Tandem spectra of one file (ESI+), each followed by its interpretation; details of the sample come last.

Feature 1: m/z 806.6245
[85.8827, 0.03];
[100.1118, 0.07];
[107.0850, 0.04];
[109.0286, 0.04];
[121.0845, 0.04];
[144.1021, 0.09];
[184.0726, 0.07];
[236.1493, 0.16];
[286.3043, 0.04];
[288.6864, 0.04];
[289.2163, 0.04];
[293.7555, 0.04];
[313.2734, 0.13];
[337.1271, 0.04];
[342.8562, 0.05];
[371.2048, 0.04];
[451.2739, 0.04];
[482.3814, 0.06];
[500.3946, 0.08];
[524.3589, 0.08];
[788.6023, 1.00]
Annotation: Fragments with one fitting formula: 144.1021 C7H14NO2+, 100.1118 C6H14N+. Elutes at 543 s.

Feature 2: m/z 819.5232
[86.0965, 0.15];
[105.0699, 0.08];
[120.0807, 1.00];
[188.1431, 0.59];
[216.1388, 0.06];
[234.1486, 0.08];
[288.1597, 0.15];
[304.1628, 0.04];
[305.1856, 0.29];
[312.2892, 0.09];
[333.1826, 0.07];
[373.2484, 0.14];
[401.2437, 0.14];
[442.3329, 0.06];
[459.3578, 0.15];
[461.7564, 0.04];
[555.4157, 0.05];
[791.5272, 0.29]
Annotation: C47H71N4O8+; most likely C47H70N4O8 as [M+H]+. No structure assigned. Estimated probability 0.75. Elutes at 554 s.
Annotated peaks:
  m/z 86.0965 C5H12N+
  m/z 105.0699 C8H9+
  m/z 120.0807 C8H10N+
  m/z 188.1431 C13H18N+
  m/z 216.1388 C14H18NO+
  m/z 234.1486 C14H20NO2+
  m/z 288.1597 C17H22NO3+
  m/z 305.1856 C17H25N2O3+
  m/z 312.2892 C19H38NO2+
  m/z 373.2484 C22H33N2O3+
  m/z 401.2437 C23H33N2O4+
  m/z 442.3329 C28H44NO3+
  m/z 459.3578 C28H47N2O3+
  m/z 555.4157 C34H55N2O4+
  m/z 791.5272 C46H71N4O7+ (CO lost)

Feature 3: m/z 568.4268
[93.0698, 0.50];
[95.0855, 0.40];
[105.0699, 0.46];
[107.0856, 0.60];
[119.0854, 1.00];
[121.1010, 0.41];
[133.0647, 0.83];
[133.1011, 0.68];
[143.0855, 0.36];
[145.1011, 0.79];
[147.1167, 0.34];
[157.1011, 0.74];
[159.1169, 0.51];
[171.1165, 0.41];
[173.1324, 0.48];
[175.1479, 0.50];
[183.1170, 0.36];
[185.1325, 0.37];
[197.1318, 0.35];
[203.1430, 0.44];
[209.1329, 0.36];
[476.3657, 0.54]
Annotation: Tentative formulas, best first: C36H59NO2P+ 0.11. Fragments with one fitting formula: 173.1324 C13H17+, 171.1165 C13H15+, 159.1169 C12H15+, 157.1011 C12H13+, 147.1167 C11H15+, 145.1011 C11H13+, 143.0855 C11H11+, 133.1011 C10H13+, 121.1010 C9H13+, 119.0854 C9H11+, 107.0856 C8H11+, 105.0699 C8H9+, 95.0855 C7H11+, 93.0698 C7H9+. Elutes at 569 s.

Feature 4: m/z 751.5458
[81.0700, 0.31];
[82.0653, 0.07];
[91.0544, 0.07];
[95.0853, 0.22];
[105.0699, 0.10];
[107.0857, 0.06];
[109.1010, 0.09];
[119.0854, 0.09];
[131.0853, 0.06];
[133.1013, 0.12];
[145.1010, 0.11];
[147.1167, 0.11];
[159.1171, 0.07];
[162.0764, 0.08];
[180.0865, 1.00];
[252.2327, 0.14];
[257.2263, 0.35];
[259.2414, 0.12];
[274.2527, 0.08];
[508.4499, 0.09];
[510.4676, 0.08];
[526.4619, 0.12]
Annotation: Tentative formulas, best first: C42H75N2O9+ 0.28. Fragments with one fitting formula: 159.1171 C12H15+, 147.1167 C11H15+, 145.1010 C11H13+, 133.1013 C10H13+, 131.0853 C10H11+, 119.0854 C9H11+, 109.1010 C8H13+, 107.0857 C8H11+, 105.0699 C8H9+, 95.0853 C7H11+, 91.0544 C7H7+, 82.0653 C5H8N+, 81.0700 C6H9+. Elutes at 544 s.

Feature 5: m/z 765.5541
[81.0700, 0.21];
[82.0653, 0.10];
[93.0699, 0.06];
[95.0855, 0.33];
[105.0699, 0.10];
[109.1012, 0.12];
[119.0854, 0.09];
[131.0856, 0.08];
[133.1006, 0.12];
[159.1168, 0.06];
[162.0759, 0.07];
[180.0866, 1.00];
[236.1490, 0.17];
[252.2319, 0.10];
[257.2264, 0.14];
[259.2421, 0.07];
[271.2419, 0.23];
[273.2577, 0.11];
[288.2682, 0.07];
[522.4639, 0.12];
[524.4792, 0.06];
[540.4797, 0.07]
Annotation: Fragments with one fitting formula: 159.1168 C12H15+, 133.1006 C10H13+, 131.0856 C10H11+, 119.0854 C9H11+, 109.1012 C8H13+, 105.0699 C8H9+, 95.0855 C7H11+, 93.0699 C7H9+, 82.0653 C5H8N+, 81.0700 C6H9+. Elutes at 566 s.

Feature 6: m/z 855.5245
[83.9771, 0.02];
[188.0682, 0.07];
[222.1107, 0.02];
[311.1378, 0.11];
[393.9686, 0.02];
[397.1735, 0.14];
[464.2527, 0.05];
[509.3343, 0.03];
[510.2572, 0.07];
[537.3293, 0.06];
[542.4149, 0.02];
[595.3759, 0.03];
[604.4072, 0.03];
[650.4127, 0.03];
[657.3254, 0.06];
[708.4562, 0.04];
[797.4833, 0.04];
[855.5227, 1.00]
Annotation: C48H72N4NaO8+; most likely C48H72N4O8 as [M+Na]+. No structure assigned. Likely class: Peptidomimetics. Another ion of the same compound would help confirm this. Estimated probability 0.90. Elutes at 565 s.
Annotated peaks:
  m/z 188.0682 C9H11NNaO2+
  m/z 222.1107 C10H17NNaO3+
  m/z 657.3254 C35H46N4NaO7+
  m/z 855.5227 C48H72N4NaO8+ (precursor)

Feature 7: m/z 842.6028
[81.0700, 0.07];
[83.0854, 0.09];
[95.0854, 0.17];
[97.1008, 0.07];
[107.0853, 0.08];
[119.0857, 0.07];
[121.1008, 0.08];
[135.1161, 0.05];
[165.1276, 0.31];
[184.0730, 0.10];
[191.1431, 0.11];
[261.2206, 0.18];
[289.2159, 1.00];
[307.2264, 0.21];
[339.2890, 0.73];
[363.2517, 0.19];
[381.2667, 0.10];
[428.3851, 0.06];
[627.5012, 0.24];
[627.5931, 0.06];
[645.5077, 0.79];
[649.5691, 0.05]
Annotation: Fragments with one fitting formula: 165.1276 C11H17O+, 135.1161 C10H15+, 121.1008 C9H13+, 119.0857 C9H11+, 107.0853 C8H11+, 97.1008 C7H13+, 95.0854 C7H11+, 83.0854 C6H11+, 81.0700 C6H9+. Elutes at 550 s.

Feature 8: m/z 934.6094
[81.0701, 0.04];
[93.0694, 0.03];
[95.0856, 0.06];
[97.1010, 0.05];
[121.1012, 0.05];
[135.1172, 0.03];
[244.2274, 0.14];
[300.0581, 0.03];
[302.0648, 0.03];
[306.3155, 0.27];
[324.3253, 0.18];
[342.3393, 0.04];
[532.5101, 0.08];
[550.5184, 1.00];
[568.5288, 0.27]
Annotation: Fragments with one fitting formula: 97.1010 C7H13+, 95.0856 C7H11+. Elutes at 543 s.

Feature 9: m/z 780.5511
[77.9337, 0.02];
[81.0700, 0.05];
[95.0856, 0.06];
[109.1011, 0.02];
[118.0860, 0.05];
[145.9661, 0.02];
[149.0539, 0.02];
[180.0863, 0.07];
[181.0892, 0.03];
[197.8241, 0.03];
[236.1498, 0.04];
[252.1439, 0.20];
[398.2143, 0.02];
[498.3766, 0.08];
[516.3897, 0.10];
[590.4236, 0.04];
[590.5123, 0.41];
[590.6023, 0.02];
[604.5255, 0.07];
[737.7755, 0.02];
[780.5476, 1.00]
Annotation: Fragments with one fitting formula: 118.0860 C5H12NO2+, 109.1011 C8H13+, 95.0856 C7H11+, 81.0700 C6H9+. Elutes at 588 s.

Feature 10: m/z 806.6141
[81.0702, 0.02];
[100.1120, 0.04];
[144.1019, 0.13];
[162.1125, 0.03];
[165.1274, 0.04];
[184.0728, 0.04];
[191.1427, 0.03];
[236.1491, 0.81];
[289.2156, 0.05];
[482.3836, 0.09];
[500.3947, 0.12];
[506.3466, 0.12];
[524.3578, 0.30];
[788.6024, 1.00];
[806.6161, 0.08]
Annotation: Mass differences fit H2O to 788.6024. Fragments with one fitting formula: 144.1019 C7H14NO2+. Elutes at 547 s.

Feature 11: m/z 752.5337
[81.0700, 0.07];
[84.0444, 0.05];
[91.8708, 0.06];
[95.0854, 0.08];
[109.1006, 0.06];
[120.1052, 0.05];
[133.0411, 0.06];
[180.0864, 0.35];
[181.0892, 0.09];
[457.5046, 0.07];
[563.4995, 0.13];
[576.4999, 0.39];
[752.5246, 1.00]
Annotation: Mass differences fit C6H8O6 to 576.4999. Fragments with one fitting formula: 109.1006 C8H13+, 95.0854 C7H11+, 84.0444 C4H6NO+, 81.0700 C6H9+. Elutes at 538 s.

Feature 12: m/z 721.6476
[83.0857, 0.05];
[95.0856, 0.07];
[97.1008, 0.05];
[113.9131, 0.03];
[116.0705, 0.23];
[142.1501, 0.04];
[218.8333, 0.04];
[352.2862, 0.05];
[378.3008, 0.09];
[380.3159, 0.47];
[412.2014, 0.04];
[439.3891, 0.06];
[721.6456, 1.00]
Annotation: Tentative formulas, best first: C44H85N2O5+ 0.10. Fragments with one fitting formula: 116.0705 C5H10NO2+, 97.1008 C7H13+, 95.0856 C7H11+, 83.0857 C6H11+. Elutes at 568 s.

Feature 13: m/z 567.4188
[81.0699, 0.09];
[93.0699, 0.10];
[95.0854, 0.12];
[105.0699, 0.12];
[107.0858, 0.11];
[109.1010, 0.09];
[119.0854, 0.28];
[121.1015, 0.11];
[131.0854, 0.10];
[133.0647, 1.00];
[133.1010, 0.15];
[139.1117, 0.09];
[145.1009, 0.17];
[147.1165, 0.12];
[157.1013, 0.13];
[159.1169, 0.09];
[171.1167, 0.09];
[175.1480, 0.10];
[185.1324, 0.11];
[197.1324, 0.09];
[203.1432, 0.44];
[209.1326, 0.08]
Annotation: Tentatively 4'-hydroxyechinenone, CC(C=CC=C(C)C=CC1=C(C)C(=O)CCC1(C)C)=CC=CC=C(C)C=CC=C(C)C=CC1=C(C)C(O)CCC1(C)C or a related isomer (C40H54O2, [M+H]+). Likely class: Prenol lipids. Estimated probability 0.51. Elutes at 590 s.
Annotated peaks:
  m/z 81.0699 C6H9+
  m/z 93.0699 C7H9+
  m/z 95.0854 C7H11+
  m/z 105.0699 C8H9+
  m/z 107.0858 C8H11+
  m/z 109.1010 C8H13+
  m/z 119.0854 C9H11+
  m/z 121.1015 C9H13+
  m/z 131.0854 C10H11+
  m/z 133.0647 C9H9O+
  m/z 133.1010 C10H13+
  m/z 139.1117 C9H15O+
  m/z 145.1009 C11H13+
  m/z 147.1165 C11H15+
  m/z 157.1013 C12H13+
  m/z 159.1169 C12H15+
  m/z 171.1167 C13H15+
  m/z 175.1480 C13H19+
  m/z 185.1324 C14H17+
  m/z 197.1324 C15H17+
  m/z 203.1432 C14H19O+
  m/z 209.1326 C16H17+
Candidates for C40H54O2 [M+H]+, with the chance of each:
  0.17 3'-Hydroxyechinenone, CC(C=CC=C(C)C=CC1=C(C)CC(O)CC1(C)C)=CC=CC=C(C)C=CC=C(C)C=CC1=C(C)C(=O)CCC1(C)C
  0.10 4'-hydroxyechinenone, CC(C=CC=C(C)C=CC1=C(C)C(=O)CCC1(C)C)=CC=CC=C(C)C=CC=C(C)C=CC1=C(C)C(O)CCC1(C)C
  0.04 CC(C=CC=C(C)C=CC1=C(C)C(=O)CCC1(C)C)=CC=CC=C(C)C=CC=C(C)C=CC1=C(C)CCC(O)C1(C)C
  0.69 none of these

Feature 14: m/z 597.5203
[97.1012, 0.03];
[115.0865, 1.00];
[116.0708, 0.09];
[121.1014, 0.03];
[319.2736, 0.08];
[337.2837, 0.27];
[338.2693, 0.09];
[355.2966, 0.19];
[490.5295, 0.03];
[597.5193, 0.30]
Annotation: C35H69N2O5+; most likely C35H68N2O5 as [M+H]+. No structure assigned. Likely class: Carboxylic acids and derivatives. Estimated probability 0.98. Elutes at 536 s.
Annotated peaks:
  m/z 115.0865 C5H11N2O+
  m/z 116.0708 C5H10NO2+
  m/z 319.2736 C20H35N2O+
  m/z 337.2837 C20H37N2O2+
  m/z 338.2693 C20H36NO3+
  m/z 355.2966 C20H39N2O3+
  m/z 597.5193 C35H69N2O5+ (precursor)
Candidates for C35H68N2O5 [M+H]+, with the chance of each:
  0.07 CCCCCCCCCCCCC(CC(=O)NC(CCCN)C(=O)O)OC(=O)CCCCCCCCCCCC(C)C (in silico)
  0.05 CC(C)CCCCCCCCCCCC(=O)OC(CCCCCCCCCC(C)C)CC(=O)NC(CCCN)C(=O)O (in silico)
  0.88 none of these

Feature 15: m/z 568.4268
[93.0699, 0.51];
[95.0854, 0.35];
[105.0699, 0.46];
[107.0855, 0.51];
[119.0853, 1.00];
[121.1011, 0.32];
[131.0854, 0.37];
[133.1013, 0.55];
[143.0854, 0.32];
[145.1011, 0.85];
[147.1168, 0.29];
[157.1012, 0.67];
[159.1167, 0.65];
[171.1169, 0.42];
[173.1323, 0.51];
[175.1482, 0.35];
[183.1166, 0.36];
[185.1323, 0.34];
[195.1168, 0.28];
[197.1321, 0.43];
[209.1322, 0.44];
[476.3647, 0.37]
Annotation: Tentative formulas, best first: C36H59NO2P+ 0.11. Fragments with one fitting formula: 173.1323 C13H17+, 171.1169 C13H15+, 159.1167 C12H15+, 157.1012 C12H13+, 147.1168 C11H15+, 145.1011 C11H13+, 143.0854 C11H11+, 133.1013 C10H13+, 131.0854 C10H11+, 121.1011 C9H13+, 119.0853 C9H11+, 107.0855 C8H11+, 105.0699 C8H9+, 95.0854 C7H11+, 93.0699 C7H9+. Elutes at 547 s.

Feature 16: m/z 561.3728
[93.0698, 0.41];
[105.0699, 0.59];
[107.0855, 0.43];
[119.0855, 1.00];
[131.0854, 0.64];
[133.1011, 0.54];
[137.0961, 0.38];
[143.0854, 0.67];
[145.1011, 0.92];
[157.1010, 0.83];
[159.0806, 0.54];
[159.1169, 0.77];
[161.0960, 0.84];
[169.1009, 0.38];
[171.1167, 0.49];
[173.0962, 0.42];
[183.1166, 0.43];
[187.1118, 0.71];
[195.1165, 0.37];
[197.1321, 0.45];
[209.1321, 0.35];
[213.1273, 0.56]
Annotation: Best ion formula, uncertain: C40H49O2+. Likely class: Prenol lipids. Estimated probability 0.78. Elutes at 537 s.
Annotated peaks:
  m/z 93.0698 C7H9+
  m/z 105.0699 C8H9+
  m/z 107.0855 C8H11+
  m/z 119.0855 C9H11+
  m/z 131.0854 C10H11+
  m/z 133.1011 C10H13+
  m/z 137.0961 C9H13O+
  m/z 143.0854 C11H11+
  m/z 145.1011 C11H13+
  m/z 157.1010 C12H13+
  m/z 159.0806 C11H11O+
  m/z 159.1169 C12H15+
  m/z 161.0960 C11H13O+
  m/z 169.1009 C13H13+
  m/z 171.1167 C13H15+
  m/z 173.0962 C12H13O+
  m/z 183.1166 C14H15+
  m/z 187.1118 C13H15O+
  m/z 195.1165 C15H15+
  m/z 197.1321 C15H17+
  m/z 209.1321 C16H17+
  m/z 213.1273 C15H17O+

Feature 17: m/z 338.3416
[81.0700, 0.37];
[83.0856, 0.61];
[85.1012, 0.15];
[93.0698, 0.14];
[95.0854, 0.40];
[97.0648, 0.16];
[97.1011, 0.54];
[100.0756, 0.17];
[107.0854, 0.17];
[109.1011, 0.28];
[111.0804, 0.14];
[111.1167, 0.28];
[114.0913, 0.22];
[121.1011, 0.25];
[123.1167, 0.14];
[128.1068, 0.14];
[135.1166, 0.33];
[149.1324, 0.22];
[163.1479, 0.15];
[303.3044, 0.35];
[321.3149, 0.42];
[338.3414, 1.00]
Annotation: C22H44NO+; most likely C22H43NO as [M+H]+. No structure assigned. Likely class: Fatty Acyls. Estimated probability 0.98. Elutes at 545 s.
Annotated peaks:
  m/z 81.0700 C6H9+
  m/z 83.0856 C6H11+
  m/z 85.1012 C6H13+
  m/z 93.0698 C7H9+
  m/z 95.0854 C7H11+
  m/z 97.0648 C6H9O+
  m/z 97.1011 C7H13+
  m/z 100.0756 C5H10NO+
  m/z 107.0854 C8H11+
  m/z 109.1011 C8H13+
  m/z 111.0804 C7H11O+
  m/z 111.1167 C8H15+
  m/z 114.0913 C6H12NO+
  m/z 121.1011 C9H13+
  m/z 123.1167 C9H15+
  m/z 128.1068 C7H14NO+
  m/z 135.1166 C10H15+
  m/z 149.1324 C11H17+
  m/z 163.1479 C12H19+
  m/z 303.3044 C22H39+ (H2O + NH3 lost)
  m/z 321.3149 C22H41O+ (NH3 lost)
  m/z 338.3414 C22H44NO+ (precursor)

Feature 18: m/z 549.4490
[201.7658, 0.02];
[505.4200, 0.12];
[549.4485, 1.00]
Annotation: Best ion formula, uncertain: C32H62NaO5+. Another ion of the same compound would help confirm this. Estimated probability 0.87. Elutes at 548 s.
Annotated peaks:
  m/z 505.4200 C30H58NaO4+ (C2H4O lost)
  m/z 549.4485 C32H62NaO5+ (precursor)

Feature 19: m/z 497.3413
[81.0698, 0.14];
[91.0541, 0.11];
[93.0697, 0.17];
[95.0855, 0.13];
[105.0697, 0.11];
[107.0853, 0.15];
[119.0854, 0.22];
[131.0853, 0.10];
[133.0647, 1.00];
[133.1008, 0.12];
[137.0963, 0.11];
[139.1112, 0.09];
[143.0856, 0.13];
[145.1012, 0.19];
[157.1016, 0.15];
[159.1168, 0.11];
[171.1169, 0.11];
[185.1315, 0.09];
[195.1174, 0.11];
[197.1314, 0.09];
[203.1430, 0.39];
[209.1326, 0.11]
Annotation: Tentatively CC(C=O)=CC=CC(C)=CC=CC(C)=CC=CC=C(C)C=CC=C(C)C=CC1=C(C)C(=O)CCC1(C)C or a related isomer (C35H44O2, [M+H]+). Likely class: Prenol lipids. Estimated probability 0.52. Elutes at 544 s.
Annotated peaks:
  m/z 81.0698 C6H9+
  m/z 91.0541 C7H7+
  m/z 93.0697 C7H9+
  m/z 95.0855 C7H11+
  m/z 105.0697 C8H9+
  m/z 107.0853 C8H11+
  m/z 119.0854 C9H11+
  m/z 131.0853 C10H11+
  m/z 133.0647 C9H9O+
  m/z 133.1008 C10H13+
  m/z 137.0963 C9H13O+
  m/z 139.1112 C9H15O+
  m/z 143.0856 C11H11+
  m/z 145.1012 C11H13+
  m/z 157.1016 C12H13+
  m/z 159.1168 C12H15+
  m/z 171.1169 C13H15+
  m/z 185.1315 C14H17+
  m/z 195.1174 C15H15+
  m/z 197.1314 C15H17+
  m/z 203.1430 C14H19O+
  m/z 209.1326 C16H17+
Candidates, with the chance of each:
  0.26 CC(C=O)=CC=CC(C)=CC=CC(C)=CC=CC=C(C)C=CC=C(C)C=CC1=C(C)C(=O)CCC1(C)C as [M+H]+
  0.05 CC(C=CC=C(C)C=CC(=O)C(C)(C)O)=CC=CC=C(C)C=CC=C(C)C=CC1=C(C)C(=O)CCC1(C)C as [M+H-H2O]+
  0.05 CC(=O)C=CC=CC(C)=CC=CC(C)=CC=CC=C(C)C=CC=C(C)C=CC1=C(C)C(=O)CCC1(C)C as [M+H]+ (in silico)
  0.64 none of these

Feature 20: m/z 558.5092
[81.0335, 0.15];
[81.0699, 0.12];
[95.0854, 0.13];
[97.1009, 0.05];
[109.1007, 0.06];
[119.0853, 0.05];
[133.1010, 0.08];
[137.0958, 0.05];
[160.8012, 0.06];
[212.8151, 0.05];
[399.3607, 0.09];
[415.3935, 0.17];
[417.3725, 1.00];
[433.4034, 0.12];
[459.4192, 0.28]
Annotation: Best ion formula, uncertain: C33H68NO5+. This scan alone may not settle the call. Much of the strong signal is not assigned to this ion. Elutes at 540 s.

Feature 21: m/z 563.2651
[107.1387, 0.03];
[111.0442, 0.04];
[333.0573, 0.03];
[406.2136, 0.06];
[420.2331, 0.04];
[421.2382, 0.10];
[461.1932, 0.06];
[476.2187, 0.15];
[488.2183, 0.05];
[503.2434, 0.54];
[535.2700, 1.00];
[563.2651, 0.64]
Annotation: Best ion formula, uncertain: C34H35N4O4+. Likely class: Tetrapyrroles and derivatives. Estimated probability 0.82. Elutes at 535 s.
Annotated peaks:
  m/z 420.2331 C30H30NO+
  m/z 476.2187 C30H28N4O2+•
  m/z 503.2434 C32H31N4O2+ (C2H4O2 lost)
  m/z 535.2700 C33H35N4O3+ (CO lost)
  m/z 563.2651 C34H35N4O4+ (precursor)
Candidates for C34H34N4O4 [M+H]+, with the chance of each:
  0.20 C=CC1=C(C)c2cc3[nH]c(cc4nc(cc5[nH]c(cc1n2)c(C)c5CCC(=O)O)C(CCOC=O)=C4C)c(C)c3C=C
  0.80 none of these

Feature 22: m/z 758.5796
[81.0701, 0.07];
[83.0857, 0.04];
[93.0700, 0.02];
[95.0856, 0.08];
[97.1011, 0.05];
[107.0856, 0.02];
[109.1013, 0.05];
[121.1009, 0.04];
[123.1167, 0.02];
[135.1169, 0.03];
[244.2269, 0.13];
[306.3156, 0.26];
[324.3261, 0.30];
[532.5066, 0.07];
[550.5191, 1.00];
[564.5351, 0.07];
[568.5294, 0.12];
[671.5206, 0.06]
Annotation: Tentative formulas, best first: C42H80NO10+ 0.77. Top candidate: [M+H]+ of C42H79NO10. If C42H80NO10+: assigned ions: 568.5294 C35H70NO4+, 564.5351 C36H70NO3+, 550.5191 C35H68NO3+, 532.5066 C35H66NO2+, 324.3261 C21H42NO+, 306.3156 C21H40N+, 244.2269 C14H30NO2+, 121.1009 C9H13+, 109.1013 C8H13+, 97.1011 C7H13+, 95.0856 C7H11+, 81.0701 C6H9+. Elutes at 585 s.

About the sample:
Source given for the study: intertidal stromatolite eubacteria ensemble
MS platform: Q Exactive
Preparation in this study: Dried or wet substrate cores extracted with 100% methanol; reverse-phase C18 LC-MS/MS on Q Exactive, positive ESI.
Setting: Middle of pool
Extract: methanol (100%)
Core depth: bottom
Method: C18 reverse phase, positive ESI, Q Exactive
Material: stromatolite substrate core
Time: day 2
Title: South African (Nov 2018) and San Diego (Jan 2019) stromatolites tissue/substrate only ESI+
